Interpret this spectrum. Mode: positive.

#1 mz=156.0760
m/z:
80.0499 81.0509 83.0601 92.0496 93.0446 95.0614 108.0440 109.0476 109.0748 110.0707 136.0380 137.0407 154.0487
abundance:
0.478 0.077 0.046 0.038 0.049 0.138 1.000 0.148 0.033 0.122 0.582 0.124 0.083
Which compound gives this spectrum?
Composition C6H10N3O2+; not identified further. tR 0.2 min.

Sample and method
Source: Homo sapiens
MS platform: impact
Study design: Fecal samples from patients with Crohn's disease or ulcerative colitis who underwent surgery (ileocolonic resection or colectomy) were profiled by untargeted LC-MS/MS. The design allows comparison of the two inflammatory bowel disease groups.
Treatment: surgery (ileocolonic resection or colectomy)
Clinical group: Crohn's disease
Material: feces
Title: SEED Grants - IBD Fecal
Repository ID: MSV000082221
